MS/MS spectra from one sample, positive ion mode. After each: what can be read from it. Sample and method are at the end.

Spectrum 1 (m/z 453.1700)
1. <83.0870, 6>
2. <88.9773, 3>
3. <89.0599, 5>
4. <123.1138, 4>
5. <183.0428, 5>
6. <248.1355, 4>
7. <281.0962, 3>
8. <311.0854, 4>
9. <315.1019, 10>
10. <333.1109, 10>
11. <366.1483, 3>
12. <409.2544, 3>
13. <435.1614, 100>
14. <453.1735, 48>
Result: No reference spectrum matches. Candidate ion formulas, none certain: C21H27ClFN4O4+, score 0.10. Observed at 13.4 min.

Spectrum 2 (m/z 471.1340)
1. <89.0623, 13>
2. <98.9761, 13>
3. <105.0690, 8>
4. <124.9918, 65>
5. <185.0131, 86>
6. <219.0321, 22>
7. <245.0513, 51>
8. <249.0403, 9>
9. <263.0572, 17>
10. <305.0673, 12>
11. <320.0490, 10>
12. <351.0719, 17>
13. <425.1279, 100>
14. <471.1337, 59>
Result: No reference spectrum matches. No formula scored well. Precursor loses CH2O2 to 425.1279. Observed at 13.3 min.

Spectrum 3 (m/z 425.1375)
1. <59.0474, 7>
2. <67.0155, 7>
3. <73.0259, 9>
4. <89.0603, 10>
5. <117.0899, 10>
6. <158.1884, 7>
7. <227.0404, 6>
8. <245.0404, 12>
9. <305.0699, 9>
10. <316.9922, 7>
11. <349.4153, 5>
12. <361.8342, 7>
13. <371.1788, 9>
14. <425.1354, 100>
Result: The ion is C22H26KO6+. Another ion of the same compound would help confirm this. Observed at 13.3 min.

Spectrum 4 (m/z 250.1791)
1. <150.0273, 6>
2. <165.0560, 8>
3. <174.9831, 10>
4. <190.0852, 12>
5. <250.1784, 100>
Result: Best ion formula, uncertain: C13H25NNaO2+. Another ion of the same compound would help confirm this. Observed at 13.3 min.

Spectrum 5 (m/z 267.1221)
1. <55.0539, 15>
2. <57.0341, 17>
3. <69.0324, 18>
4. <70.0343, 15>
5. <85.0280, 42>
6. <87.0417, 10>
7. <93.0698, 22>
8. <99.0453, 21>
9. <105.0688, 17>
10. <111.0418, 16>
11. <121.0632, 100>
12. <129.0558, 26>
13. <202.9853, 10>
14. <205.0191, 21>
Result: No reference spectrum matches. No formula scored well. Precursor loses C6H10O4 to 121.0632, C6H10O5 to 105.0688. Observed at 13.4 min.

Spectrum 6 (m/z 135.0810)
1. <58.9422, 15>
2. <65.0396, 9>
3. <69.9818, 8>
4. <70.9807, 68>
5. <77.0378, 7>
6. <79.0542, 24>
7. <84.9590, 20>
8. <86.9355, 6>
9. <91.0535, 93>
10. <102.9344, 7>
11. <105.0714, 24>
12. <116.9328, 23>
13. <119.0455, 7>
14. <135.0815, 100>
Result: Ion C9H11O+, likely [M+H]+ of C9H10O; structure open. Observed at 13.4 min.

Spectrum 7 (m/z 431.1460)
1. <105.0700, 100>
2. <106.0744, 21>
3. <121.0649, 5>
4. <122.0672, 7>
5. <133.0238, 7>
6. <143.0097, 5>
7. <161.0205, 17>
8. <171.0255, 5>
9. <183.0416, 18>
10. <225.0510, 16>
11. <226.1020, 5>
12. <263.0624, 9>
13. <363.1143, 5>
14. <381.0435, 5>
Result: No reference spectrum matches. No formula scored well. Observed at 13.4 min.

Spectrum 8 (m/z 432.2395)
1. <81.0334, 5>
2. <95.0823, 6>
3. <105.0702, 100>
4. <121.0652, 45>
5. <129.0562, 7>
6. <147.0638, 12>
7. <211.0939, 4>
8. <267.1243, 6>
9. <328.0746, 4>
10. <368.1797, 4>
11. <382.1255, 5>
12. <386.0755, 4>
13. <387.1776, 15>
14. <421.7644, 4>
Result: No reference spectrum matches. No formula scored well. Observed at 13.3 min.

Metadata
Species: Mus musculus
Instrument: 6545 Q-TOF LC/MS
Study design: Bronchoalveolar lavage fluid from mice with or without induced acute respiratory distress syndrome (ARDS) was profiled by untargeted LC-MS/MS. ARDS mice received sham, LPS, or engineered extracellular vesicles (IL4 or IL10) treatments, compared with healthy controls.
Sample metadata: treatment: ARDS, sham treatment; latitude and longitude as deposited: 40.00 N, 83.02 W; material: bronchoalveolar lavage fluid; extract: chloroform-methanol-water (1:3:1); health: ARDS
Study: Untargeted metabolomics of mice BALF (treatment of ARDS with EVs) (POS mode 1E4 1E3)
Accession: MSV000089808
